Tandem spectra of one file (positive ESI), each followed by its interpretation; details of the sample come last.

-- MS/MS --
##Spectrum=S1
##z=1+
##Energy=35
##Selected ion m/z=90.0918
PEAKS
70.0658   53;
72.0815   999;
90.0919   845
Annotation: [M+H]+ of C4H11NO; a weak lead is Dimethylethanolamine, CN(C)CCO or something close to it. Class: Organonitrogen compounds. Estimated probability 0.52. Retention 21.9 min.
Peaks:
  90.0919 precursor
  72.0815 C4H10N+ (H2O lost)
Possible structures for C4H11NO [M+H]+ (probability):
  Dimethylethanolamine, CN(C)CCO 23%
  other 77%

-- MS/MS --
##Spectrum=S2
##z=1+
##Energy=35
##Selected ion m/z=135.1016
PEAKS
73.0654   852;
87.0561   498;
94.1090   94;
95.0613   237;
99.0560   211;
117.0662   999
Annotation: The ion is C6H15O3+. Some main peaks are unassigned, so the spectrum may be mixed. Retention 20.7 min.

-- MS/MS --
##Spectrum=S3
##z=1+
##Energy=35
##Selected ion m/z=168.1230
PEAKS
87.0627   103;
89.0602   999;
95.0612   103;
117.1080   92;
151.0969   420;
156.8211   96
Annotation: Ion formula probably C6H18NO4+. Estimated probability 0.82. The spectrum may be mixed. Retention 21.4 min.
Peaks:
  151.0969 C6H15O4+ (NH3 lost)
  89.0602 C4H9O2+ (C2H9NO2 lost)
Possible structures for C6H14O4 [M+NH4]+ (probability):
  Triethylene glycol, OCCOCCOCCO 46%
  other 54%

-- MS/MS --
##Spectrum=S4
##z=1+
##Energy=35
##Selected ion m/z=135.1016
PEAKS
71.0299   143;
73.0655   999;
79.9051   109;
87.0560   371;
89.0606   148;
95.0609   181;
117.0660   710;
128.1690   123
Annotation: [M+H]+ of C6H14O3; a weak lead is 2-(2-Ethoxyethoxy)ethanol, CCOCCOCCO or something close to it. Some main peaks are unassigned, so the spectrum may be mixed. Retention 22.0 min.

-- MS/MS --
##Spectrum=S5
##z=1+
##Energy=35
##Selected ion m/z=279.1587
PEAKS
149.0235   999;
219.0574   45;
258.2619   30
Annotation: Ion formula probably C16H23O4+. Estimated probability 0.89. Retention 21.2 min.
Peaks:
  149.0235 C8H5O3+
Possible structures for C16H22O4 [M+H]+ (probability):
  Dibutyl phthalate, CCCCOC(=O)c1ccccc1C(=O)OCCCC 26%
  Diisobutyl phthalate, CC(C)COC(=O)c1ccccc1C(=O)OCC(C)C 5%
  Octyl hydrogen phthalate, CCCCCCCCOC(=O)c1ccccc1C(=O)O 4%
  MEHP, CCCCC(CC)COC(=O)c1ccccc1C(=O)O 4%
  other 61%

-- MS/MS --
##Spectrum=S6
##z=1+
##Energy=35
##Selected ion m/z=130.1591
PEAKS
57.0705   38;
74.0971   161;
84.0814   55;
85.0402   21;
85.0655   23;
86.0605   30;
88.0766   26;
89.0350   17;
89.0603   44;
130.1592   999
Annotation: The ion is C8H20N+. Retention 20.5 min.

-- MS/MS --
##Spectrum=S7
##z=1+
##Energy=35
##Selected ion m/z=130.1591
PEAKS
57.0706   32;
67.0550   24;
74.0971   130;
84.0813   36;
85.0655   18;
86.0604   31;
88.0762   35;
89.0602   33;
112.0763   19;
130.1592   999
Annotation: The ion is C8H20N+. Retention 21.2 min.

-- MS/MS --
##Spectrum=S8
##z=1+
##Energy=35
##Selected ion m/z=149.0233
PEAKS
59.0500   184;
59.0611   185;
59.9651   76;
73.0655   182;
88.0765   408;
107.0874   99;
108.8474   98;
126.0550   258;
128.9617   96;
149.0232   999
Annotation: Ion formula probably C8H5O3+. May be an in-source fragment. Retention 20.0 min.

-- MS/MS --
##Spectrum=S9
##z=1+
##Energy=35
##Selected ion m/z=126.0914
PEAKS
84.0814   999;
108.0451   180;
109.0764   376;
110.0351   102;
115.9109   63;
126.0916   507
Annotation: Ion formula probably C7H12NO+. Estimated probability 0.85. The spectrum may be mixed. Retention 18.9 min.
Peaks:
  126.0916 precursor
  84.0814 C5H10N+ (C2H2O lost)

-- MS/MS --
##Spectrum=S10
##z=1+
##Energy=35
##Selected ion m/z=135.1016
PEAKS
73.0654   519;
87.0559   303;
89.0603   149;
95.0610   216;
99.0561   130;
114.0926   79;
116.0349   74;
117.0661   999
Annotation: The ion is C6H15O3+. Some main peaks are unassigned, so the spectrum may be mixed. The spectrum may be mixed. Retention 19.9 min.

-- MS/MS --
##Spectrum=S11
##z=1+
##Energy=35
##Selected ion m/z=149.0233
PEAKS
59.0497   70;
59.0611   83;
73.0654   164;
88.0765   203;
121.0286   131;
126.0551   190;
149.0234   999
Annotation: Ion formula probably C8H5O3+. May be an in-source fragment. Retention 21.2 min.

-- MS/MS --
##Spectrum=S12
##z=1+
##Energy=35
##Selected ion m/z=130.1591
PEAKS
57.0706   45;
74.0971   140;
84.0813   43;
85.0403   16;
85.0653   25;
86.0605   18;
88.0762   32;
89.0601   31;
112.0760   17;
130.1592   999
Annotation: The ion is C8H20N+. Retention 19.8 min.

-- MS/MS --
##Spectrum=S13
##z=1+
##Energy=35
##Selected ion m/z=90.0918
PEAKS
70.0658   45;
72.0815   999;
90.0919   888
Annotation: [M+H]+ of C4H11NO; a weak lead is Dimethylethanolamine, CN(C)CCO or something close to it. Class: Organonitrogen compounds. Estimated probability 0.52. Retention 21.5 min.
Peaks:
  90.0919 precursor
  72.0815 C4H10N+ (H2O lost)
Possible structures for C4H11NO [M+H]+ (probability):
  Dimethylethanolamine, CN(C)CCO 23%
  other 77%

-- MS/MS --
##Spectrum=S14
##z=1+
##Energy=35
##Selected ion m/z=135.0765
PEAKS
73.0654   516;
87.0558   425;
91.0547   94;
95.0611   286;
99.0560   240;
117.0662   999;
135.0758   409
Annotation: C4H11N2O3+; most likely C4H10N2O3 as [M+H]+. No structure assigned. Estimated probability 0.71. Retention 19.0 min.
Peaks:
  135.0758 precursor
  117.0662 C4H9N2O2+ (H2O lost)
  99.0560 C4H7N2O+ (2 H2O lost)
  87.0558 C3H7N2O+ (CH4O2 lost)

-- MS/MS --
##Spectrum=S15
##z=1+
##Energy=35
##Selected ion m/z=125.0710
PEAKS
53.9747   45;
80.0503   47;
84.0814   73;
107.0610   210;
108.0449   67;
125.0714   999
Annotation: C6H9N2O+; most likely C6H8N2O as [M+H]+. No structure assigned. Estimated probability 0.80. The spectrum may be mixed. Retention 22.5 min.
Peaks:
  125.0714 precursor
  108.0449 C6H6NO+ (NH3 lost)
  107.0610 C6H7N2+ (H2O lost)
  80.0503 C5H6N+ (CH3NO lost)
Possible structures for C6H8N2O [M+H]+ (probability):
  2,4-diaminophenol, Nc1ccc(O)c(N)c1 30%
  other 70%

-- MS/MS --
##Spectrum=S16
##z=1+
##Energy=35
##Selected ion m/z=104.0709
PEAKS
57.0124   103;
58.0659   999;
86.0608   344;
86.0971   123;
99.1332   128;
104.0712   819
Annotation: C4H10NO2+; most likely C4H9NO2 as [M+H]+. No structure assigned. Estimated probability 0.73. Retention 21.0 min.
Peaks:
  104.0712 precursor
  86.0608 C4H8NO+ (H2O lost)
  58.0659 C3H8N+ (CH2O2 lost)
Possible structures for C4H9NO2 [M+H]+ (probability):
  2-(dimethylamino)-2-hydroxyacetaldehyde, CN(C)C(O)C=O 6%
  N-Ethylglycine, CCNCC(=O)O 4%
  Dimethylglycine, CN(C)CC(=O)O 3%
  other 87%

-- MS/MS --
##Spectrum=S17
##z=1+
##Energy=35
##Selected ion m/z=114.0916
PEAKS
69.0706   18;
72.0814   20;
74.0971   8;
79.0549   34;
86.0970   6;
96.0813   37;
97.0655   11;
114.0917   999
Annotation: [M+H]+ of C6H11NO, probably Caprolactam, OC1=NCCCCC1. Estimated probability 0.71. Retention 18.3 min.
Peaks:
  114.0917 precursor
  97.0655 C6H9O+ (NH3 lost)
  96.0813 C6H10N+ (H2O lost)
  86.0970 C5H12N+ (CO lost)
  79.0549 C6H7+ (H2O + NH3 lost)
  72.0814 C4H10N+ (C2H2O lost)
  69.0706 C5H9+ (CH3NO lost)
Possible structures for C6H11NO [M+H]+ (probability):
  Caprolactam, OC1=NCCCCC1 71%
  other 29%

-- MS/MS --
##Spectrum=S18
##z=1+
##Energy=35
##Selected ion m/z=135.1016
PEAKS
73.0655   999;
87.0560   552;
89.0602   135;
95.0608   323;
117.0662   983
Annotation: C6H15O3+; most likely C6H14O3 as [M+H]+. No structure assigned. Some main peaks are unassigned, so the spectrum may be mixed. Retention 21.6 min.

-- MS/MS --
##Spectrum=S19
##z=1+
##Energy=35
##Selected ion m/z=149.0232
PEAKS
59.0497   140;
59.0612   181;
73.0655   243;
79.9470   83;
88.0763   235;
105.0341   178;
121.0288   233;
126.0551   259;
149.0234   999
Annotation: Ion formula probably C8H5O3+. May be an in-source fragment. Retention 20.8 min.

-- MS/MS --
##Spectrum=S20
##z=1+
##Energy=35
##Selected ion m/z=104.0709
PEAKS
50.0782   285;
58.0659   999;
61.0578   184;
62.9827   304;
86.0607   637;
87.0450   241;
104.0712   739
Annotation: C4H10NO2+; most likely C4H9NO2 as [M+H]+. No structure assigned. Estimated probability 0.80. Retention 22.5 min.
Peaks:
  104.0712 precursor
  87.0450 C4H7O2+ (NH3 lost)
  86.0607 C4H8NO+ (H2O lost)
  58.0659 C3H8N+ (CH2O2 lost)

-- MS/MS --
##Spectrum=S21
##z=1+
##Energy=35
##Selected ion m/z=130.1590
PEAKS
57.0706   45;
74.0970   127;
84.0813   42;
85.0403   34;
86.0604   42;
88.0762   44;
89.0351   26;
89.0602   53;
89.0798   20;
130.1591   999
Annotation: The ion is C8H20N+. Retention 18.8 min.

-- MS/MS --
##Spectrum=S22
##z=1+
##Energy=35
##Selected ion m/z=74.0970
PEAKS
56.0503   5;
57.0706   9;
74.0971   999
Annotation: Ion formula probably C4H12N+. Class: Organonitrogen compounds. Estimated probability 0.86. Retention 21.2 min.
Peaks:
  74.0971 precursor
  57.0706 C4H9+ (NH3 lost)

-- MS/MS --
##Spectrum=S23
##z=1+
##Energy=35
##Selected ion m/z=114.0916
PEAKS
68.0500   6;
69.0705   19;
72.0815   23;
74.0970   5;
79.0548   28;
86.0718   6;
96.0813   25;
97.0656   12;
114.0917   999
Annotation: [M+H]+ of C6H11NO, probably Caprolactam, OC1=NCCCCC1. Estimated probability 0.71. Retention 19.0 min.
Peaks:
  114.0917 precursor
  97.0656 C6H9O+ (NH3 lost)
  96.0813 C6H10N+ (H2O lost)
  79.0548 C6H7+ (H2O + NH3 lost)
  72.0815 C4H10N+ (C2H2O lost)
  69.0705 C5H9+ (CH3NO lost)
  68.0500 C4H6N+ (C2H6O lost)
Possible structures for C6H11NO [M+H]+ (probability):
  Caprolactam, OC1=NCCCCC1 71%
  other 29%

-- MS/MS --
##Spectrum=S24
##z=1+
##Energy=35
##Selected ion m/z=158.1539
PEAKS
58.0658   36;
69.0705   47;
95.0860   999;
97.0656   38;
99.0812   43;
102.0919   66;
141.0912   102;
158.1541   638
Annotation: Ion formula probably C9H20NO+. Estimated probability 0.88. The spectrum may be mixed. Retention 21.8 min.
Peaks:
  158.1541 precursor
  102.0919 C5H12NO+ (C4H8 lost)
  99.0812 C6H11O+ (C3H9N lost)
  95.0860 C7H11+ (C2H9NO lost)
  69.0705 C5H9+ (C4H11NO lost)

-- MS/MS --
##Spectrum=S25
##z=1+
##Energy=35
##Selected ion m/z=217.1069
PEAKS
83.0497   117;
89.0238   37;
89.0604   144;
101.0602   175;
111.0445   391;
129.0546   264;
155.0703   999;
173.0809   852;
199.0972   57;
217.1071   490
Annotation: [M+H]+ of C10H16O5; best candidate, uncertain: Lactone G (AA-DEG), O=C1CCCCC(=O)OCCOCCO1. Estimated probability 0.62. Retention 19.5 min.
Peaks:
  217.1071 precursor
  199.0972 C10H15O4+ (H2O lost)
  173.0809 C8H13O4+ (C2H4O lost)
  155.0703 C8H11O3+ (C2H6O2 lost)
  129.0546 C6H9O3+ (C4H8O2 lost)
  111.0445 C6H7O2+
  101.0602 C5H9O2+
  89.0604 C4H9O2+
  83.0497 C5H7O+
Possible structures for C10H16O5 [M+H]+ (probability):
  Lactone G (AA-DEG), O=C1CCCCC(=O)OCCOCCO1 62%
  other 38%

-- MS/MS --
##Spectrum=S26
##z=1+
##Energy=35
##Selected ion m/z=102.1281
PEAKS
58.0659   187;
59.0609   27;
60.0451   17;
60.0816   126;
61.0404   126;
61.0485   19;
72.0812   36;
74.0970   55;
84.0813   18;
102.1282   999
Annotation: Ion formula probably C6H16N+. Class: Organonitrogen compounds. A better scan would help confirm this. Estimated probability 0.90. Retention 18.3 min.
Peaks:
  102.1282 precursor
  74.0970 C4H12N+ (C2H4 lost)
  72.0812 C4H10N+ (C2H6 lost)
  60.0816 C3H10N+ (C3H6 lost)
  58.0659 C3H8N+ (C3H8 lost)

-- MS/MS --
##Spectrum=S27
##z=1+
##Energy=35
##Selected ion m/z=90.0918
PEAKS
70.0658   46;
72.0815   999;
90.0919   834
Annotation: [M+H]+ of C4H11NO; a weak lead is Dimethylethanolamine, CN(C)CCO or something close to it. Class: Organonitrogen compounds. Estimated probability 0.52. Retention 19.7 min.
Peaks:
  90.0919 precursor
  72.0815 C4H10N+ (H2O lost)
Possible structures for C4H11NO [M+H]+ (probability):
  Dimethylethanolamine, CN(C)CCO 23%
  other 77%

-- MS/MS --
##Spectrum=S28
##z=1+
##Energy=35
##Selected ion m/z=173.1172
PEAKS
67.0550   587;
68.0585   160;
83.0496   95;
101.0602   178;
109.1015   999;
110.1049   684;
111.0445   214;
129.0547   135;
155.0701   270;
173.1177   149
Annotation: C9H17O3+; most likely C9H16O3 as [M+H]+. No structure assigned. Estimated probability 0.88. The spectrum may be mixed. Retention 21.8 min.
Peaks:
  173.1177 precursor
  129.0547 C6H9O3+ (C3H8 lost)
  111.0445 C6H7O2+ (C3H10O lost)
  109.1015 C8H13+ (CH2O2 + H2O lost)
  101.0602 C5H9O2+ (C4H8O lost)
  83.0496 C5H7O+ (C4H10O2 lost)
  67.0550 C5H7+

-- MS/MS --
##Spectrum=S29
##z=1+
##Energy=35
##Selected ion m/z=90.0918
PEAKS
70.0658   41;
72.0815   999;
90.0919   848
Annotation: [M+H]+ of C4H11NO; a weak lead is Dimethylethanolamine, CN(C)CCO or something close to it. Class: Organonitrogen compounds. Estimated probability 0.52. Retention 20.4 min.
Peaks:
  90.0919 precursor
  72.0815 C4H10N+ (H2O lost)
Possible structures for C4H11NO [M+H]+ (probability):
  Dimethylethanolamine, CN(C)CCO 23%
  other 77%

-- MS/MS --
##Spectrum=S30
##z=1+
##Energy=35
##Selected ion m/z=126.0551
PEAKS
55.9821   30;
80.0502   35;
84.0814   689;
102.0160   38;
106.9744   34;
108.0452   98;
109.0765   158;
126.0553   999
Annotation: C6H8NO2+; most likely C6H7NO2 as [M+H]+. No structure assigned. The spectrum may be mixed. Retention 19.5 min.

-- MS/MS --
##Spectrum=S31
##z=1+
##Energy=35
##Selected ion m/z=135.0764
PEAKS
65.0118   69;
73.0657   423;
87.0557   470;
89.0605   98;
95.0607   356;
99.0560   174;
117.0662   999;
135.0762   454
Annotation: C4H11N2O3+; most likely C4H10N2O3 as [M+H]+. No structure assigned. Estimated probability 0.71. Retention 18.3 min.
Peaks:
  135.0762 precursor
  117.0662 C4H9N2O2+ (H2O lost)
  99.0560 C4H7N2O+ (2 H2O lost)
  87.0557 C3H7N2O+ (CH4O2 lost)

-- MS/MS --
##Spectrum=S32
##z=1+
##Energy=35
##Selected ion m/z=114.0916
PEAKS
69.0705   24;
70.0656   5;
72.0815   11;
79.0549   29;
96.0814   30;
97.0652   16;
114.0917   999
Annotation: [M+H]+ of C6H11NO, probably Caprolactam, OC1=NCCCCC1. Estimated probability 0.71. Retention 20.5 min.
Peaks:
  114.0917 precursor
  97.0652 C6H9O+ (NH3 lost)
  96.0814 C6H10N+ (H2O lost)
  79.0549 C6H7+ (H2O + NH3 lost)
  72.0815 C4H10N+ (C2H2O lost)
  70.0656 C4H8N+ (C2H4O lost)
  69.0705 C5H9+ (CH3NO lost)
Possible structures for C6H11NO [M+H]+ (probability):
  Caprolactam, OC1=NCCCCC1 71%
  other 29%

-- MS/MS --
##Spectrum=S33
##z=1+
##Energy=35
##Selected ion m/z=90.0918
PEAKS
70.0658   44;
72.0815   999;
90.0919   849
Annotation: [M+H]+ of C4H11NO; a weak lead is Dimethylethanolamine, CN(C)CCO or something close to it. Class: Organonitrogen compounds. Estimated probability 0.52. Retention 18.9 min.
Peaks:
  90.0919 precursor
  72.0815 C4H10N+ (H2O lost)
Possible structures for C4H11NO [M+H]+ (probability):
  Dimethylethanolamine, CN(C)CCO 45%
  other 55%

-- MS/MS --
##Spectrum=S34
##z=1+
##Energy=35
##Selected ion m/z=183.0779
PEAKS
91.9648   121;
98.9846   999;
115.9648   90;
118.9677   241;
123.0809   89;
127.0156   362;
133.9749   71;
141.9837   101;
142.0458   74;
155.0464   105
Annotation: [M+H]+ of C6H15O4P; a weak lead is Triethyl phosphate, CCOP(=O)(OCC)OCC or something close to it. Class: Organic phosphoric acids and derivatives. Estimated probability 0.64. Retention 19.7 min.
Peaks:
  155.0464 C4H12O4P+ (C2H4 lost)
  127.0156 C2H8O4P+ (C4H8 lost)
  98.9846 H4O4P+ (C6H12 lost)
Possible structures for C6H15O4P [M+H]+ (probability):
  Triethyl phosphate, CCOP(=O)(OCC)OCC 37%
  other 63%

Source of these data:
Sample: blank or medium control
